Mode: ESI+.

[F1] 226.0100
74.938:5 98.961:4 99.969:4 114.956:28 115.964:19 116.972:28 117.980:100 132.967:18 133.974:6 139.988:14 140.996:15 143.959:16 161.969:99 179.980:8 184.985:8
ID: Likely inorganic or metal-containing ion. Elutes at 8.2 min.

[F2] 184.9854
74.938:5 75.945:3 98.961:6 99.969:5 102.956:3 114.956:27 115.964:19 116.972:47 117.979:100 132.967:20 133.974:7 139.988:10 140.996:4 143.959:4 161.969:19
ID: Likely inorganic or metal-containing ion. Elutes at 8.2 min.

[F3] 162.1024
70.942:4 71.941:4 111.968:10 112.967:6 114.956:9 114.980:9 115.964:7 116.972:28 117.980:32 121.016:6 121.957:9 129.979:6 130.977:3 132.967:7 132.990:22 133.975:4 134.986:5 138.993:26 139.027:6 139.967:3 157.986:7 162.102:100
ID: The ion is C9H12N3+. This scan alone may not settle the call. Elutes at 8.2 min.

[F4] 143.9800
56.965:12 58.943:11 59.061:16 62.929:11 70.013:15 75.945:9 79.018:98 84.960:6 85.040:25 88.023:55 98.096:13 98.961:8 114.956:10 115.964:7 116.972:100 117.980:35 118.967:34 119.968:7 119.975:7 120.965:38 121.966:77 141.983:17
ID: Likely inorganic or metal-containing ion. Elutes at 8.2 min.

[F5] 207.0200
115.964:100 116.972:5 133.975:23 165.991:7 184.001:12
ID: Likely inorganic or metal-containing ion. This scan alone may not settle the call. Elutes at 8.2 min.

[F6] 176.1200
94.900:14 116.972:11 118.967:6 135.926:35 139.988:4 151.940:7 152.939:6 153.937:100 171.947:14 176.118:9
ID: Likely inorganic or metal-containing ion. Elutes at 8.2 min.

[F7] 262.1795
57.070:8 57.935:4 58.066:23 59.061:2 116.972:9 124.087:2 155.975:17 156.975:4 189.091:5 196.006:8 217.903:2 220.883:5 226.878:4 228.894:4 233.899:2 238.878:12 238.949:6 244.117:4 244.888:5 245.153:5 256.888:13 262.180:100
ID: Best ion formula, uncertain: C16H24NO2+. This scan alone may not settle the call. Elutes at 8.2 min.

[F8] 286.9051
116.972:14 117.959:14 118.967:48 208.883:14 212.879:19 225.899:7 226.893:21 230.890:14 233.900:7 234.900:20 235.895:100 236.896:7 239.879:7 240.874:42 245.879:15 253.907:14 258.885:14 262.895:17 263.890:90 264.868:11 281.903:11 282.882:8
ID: Likely inorganic or metal-containing ion. Elutes at 8.2 min.

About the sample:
Source given for the study: environmental samples
Mass spectrometer: Q Exactive
Preparation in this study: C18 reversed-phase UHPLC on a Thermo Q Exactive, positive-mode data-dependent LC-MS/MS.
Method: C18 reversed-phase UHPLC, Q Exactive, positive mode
Study: EMP 500 Metabolomics
Tags: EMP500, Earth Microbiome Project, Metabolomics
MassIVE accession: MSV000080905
